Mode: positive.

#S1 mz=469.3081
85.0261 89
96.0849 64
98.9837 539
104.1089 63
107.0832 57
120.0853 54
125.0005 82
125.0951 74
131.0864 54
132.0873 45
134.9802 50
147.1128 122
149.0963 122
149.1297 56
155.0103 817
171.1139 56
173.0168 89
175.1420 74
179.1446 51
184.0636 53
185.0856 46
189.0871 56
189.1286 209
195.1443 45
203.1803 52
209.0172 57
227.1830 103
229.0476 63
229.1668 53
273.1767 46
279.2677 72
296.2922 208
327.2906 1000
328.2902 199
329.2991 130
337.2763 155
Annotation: Ion formula probably C22H47NO7P+. What was isolated is the M+1 isotope of that ion. tR 7.5 min.

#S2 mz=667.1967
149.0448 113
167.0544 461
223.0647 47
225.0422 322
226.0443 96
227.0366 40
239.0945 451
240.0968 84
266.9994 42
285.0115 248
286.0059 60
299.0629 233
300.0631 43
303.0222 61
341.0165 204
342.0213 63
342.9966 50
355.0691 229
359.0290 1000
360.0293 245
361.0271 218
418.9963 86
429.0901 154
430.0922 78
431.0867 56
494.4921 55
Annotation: Reads as siloxane background ion. tR 14.4 min.

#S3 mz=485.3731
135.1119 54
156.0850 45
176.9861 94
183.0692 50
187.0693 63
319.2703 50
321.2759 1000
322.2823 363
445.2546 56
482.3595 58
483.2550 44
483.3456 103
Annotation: Ion formula probably C23H54N2O6P+. This ion alone may not settle the call. tR 8.9 min.

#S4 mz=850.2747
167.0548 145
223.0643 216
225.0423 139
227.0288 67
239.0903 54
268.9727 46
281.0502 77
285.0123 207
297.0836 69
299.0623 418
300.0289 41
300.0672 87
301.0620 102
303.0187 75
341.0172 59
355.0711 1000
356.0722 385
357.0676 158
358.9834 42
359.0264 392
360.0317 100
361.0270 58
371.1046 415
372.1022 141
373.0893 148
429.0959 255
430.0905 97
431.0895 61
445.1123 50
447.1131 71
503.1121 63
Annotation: Reads as siloxane background ion. tR 16.2 min.

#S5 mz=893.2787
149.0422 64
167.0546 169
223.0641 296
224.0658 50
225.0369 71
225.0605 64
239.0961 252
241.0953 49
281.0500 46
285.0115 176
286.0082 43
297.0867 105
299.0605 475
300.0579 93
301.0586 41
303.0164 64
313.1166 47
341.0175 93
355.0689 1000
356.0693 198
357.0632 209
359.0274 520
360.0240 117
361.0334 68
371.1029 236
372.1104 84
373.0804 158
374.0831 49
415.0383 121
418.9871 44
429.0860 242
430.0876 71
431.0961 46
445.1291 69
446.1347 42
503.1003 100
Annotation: Reads as siloxane background ion. tR 16.2 min.

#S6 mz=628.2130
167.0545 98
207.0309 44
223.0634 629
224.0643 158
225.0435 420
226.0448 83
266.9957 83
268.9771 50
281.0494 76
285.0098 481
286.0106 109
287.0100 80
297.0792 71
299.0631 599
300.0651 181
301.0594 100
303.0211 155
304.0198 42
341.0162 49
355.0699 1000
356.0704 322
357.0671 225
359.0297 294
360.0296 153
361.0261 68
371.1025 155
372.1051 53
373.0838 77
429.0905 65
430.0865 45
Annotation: Reads as siloxane background ion. A better scan would help confirm this. tR 13.2 min.

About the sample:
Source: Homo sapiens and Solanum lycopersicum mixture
Instrument: maXis
Study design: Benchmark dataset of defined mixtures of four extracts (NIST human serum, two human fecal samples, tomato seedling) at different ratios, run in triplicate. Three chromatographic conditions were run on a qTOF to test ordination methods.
This injection: extract: 70/30 methanol/water, SPE Oasis HLB; material: mixture of human serum (NIST SRM 1950), human fecal extracts and tomato seedling extract; serum percent: 20
Study: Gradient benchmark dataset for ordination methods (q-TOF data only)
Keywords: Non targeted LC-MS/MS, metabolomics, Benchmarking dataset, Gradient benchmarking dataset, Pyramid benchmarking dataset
